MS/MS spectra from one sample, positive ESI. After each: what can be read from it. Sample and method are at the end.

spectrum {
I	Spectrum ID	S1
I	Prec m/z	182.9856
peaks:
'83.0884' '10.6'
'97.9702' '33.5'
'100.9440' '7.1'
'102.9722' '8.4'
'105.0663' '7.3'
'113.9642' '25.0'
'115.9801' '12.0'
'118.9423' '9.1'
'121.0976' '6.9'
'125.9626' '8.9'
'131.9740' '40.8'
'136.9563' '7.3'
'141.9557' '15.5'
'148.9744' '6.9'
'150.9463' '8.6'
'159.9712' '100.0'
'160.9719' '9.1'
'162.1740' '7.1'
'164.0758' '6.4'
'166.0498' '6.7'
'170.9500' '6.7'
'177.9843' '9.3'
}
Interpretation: Likely inorganic or metal-containing ion. Confidence 0.80. Observed at 0.6 min.

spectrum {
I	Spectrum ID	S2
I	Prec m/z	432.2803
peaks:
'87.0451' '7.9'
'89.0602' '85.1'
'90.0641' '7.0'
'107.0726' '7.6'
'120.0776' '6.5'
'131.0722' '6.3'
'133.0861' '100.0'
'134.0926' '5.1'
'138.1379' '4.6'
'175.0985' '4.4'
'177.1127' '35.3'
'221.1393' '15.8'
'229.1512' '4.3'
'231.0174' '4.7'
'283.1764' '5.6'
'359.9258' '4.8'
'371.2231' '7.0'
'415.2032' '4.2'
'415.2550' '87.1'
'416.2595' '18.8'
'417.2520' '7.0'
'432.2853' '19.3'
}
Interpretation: Likely Nonaethylene glycol, OCCOCCOCCOCCOCCOCCOCCOCCOCCO (C18H38O10, [M+NH4]+). Class: Organooxygen compounds. Confidence 0.84. Observed at 0.6 min.
Chance of each structure for C18H38O10 [M+NH4]+: Nonaethylene glycol, OCCOCCOCCOCCOCCOCCOCCOCCOCCO, p=84%; something else, p=16%
Peak assignments: 87.0451: C4H7O2+; 89.0602: C4H9O2+ (*CCOCCO); 133.0861: C6H13O3+ (*CCOCCOCCO); 177.1127: C8H17O4+ (*CCOCCOCCOCCO); 221.1393: C10H21O5+ (*CCOCCOCCOCCOCCO); 283.1764: C12H27O7+ (*OCCOCCOCCOCCOCCOCCO); 415.2550: C18H39O10+ loss of NH3; 432.2853: C18H42NO10+ (precursor)

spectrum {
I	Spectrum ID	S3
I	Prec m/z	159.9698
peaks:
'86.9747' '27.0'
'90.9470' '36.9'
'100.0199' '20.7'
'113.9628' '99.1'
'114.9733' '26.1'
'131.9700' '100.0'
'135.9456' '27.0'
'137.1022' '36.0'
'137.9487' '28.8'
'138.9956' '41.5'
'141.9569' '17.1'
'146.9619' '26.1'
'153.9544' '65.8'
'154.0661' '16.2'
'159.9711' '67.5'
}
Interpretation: Likely inorganic or metal-containing ion. Confidence 0.65. Observed at 0.7 min.

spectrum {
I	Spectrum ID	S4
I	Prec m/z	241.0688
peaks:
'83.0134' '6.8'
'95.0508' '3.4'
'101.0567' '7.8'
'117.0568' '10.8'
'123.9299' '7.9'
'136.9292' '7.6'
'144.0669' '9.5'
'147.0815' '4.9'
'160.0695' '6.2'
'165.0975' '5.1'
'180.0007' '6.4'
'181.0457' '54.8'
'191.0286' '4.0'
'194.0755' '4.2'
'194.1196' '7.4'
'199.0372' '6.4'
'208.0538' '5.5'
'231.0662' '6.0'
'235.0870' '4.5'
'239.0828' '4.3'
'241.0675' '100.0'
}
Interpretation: Small ions: 83.0134 C4H3O2+. Observed at 0.7 min.

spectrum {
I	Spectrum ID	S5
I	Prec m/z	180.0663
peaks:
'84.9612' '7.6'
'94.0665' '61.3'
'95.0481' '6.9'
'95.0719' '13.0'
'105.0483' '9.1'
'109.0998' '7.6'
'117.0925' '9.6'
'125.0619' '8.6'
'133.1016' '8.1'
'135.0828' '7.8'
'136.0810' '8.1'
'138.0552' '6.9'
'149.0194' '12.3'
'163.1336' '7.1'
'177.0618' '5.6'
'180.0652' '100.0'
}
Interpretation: Tentatively 4-Acetamidobenzoic acid, CC(=O)Nc1ccc(C(=O)O)cc1 or a related isomer (C9H9NO3, [M+H]+). Observed at 0.9 min.

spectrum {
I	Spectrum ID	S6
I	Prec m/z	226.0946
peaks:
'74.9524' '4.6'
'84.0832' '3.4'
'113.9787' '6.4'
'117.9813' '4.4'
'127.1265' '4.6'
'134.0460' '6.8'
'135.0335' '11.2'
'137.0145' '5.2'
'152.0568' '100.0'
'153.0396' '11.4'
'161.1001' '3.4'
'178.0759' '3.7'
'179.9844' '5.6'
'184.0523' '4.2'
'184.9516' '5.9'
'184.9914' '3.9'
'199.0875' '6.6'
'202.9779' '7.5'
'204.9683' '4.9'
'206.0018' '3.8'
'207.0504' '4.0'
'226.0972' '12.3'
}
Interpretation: [M+H]+ of C8H11N5O3; best candidate, uncertain: Acyclovir, Nc1nc(O)c2ncn(COCCO)c2n1. Class: Imidazopyrimidines. Confidence 0.58. Observed at 0.6 min.
Chance of each structure for C8H11N5O3 [M+H]+: Acyclovir, Nc1nc(O)c2ncn(COCCO)c2n1, p=58%; 2-amino-7-(2-hydroxyethoxymethyl)-1H-purin-6-one, Nc1nc2ncn(COCCO)c2c(=O)[nH]1, p=8%; 2-amino-9-(1-hydroxyethoxymethyl)-1H-purin-6-one, CC(O)OCn1cnc2c(=O)[nH]c(N)nc21, p=4%; something else, p=30%
Peak assignments: 134.0460: C5H4N5+ loss of C3H8O3; 152.0568: C5H6N5O+ loss of C3H6O2; 226.0972: C8H12N5O3+ (precursor)

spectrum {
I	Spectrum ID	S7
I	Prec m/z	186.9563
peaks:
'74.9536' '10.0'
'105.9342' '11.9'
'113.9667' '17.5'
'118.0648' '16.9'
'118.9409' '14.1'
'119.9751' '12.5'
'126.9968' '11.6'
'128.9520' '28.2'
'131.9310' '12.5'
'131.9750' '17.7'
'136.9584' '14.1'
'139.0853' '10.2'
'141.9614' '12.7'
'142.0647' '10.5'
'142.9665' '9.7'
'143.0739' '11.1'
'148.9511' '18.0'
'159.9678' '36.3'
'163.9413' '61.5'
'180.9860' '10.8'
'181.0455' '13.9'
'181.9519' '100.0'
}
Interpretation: Likely inorganic or metal-containing ion. Confidence 0.65. Observed at 0.5 min.

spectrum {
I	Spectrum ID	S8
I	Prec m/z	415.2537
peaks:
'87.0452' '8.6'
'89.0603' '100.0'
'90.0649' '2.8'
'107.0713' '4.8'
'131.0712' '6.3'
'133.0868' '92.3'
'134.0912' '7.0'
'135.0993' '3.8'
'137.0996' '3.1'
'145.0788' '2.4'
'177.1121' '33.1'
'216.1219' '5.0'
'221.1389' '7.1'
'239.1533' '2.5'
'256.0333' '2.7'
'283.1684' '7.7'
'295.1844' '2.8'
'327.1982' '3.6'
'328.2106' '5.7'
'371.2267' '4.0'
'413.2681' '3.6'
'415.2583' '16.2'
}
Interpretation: Likely Nonaethylene glycol, OCCOCCOCCOCCOCCOCCOCCOCCOCCO (C18H38O10, [M+H]+). Class: Organooxygen compounds. A better scan would help confirm this. Confidence 0.90. Observed at 0.5 min.
Chance of each structure for C18H38O10 [M+H]+: Nonaethylene glycol, OCCOCCOCCOCCOCCOCCOCCOCCOCCO, p=90%; something else, p=10%
Peak assignments: 87.0452: C4H7O2+; 89.0603: C4H9O2+ (*CCOCCO); 107.0713: C4H11O3+ (*OCCOCCO); 131.0712: C6H11O3+; 133.0868: C6H13O3+ (*CCOCCOCCO); 177.1121: C8H17O4+ (*CCOCCOCCOCCO); 221.1389: C10H21O5+ (*CCOCCOCCOCCOCCO); 415.2583: C18H39O10+ (precursor)

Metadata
Species: Homo sapiens
Mass spectrometer: maXis
Study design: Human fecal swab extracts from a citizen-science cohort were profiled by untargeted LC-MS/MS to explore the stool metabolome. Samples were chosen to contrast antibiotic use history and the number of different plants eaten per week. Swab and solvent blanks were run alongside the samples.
Material: feces (swab extract)
Extract: 90% ethanol
Dataset: AMG 500 09202016
Keywords: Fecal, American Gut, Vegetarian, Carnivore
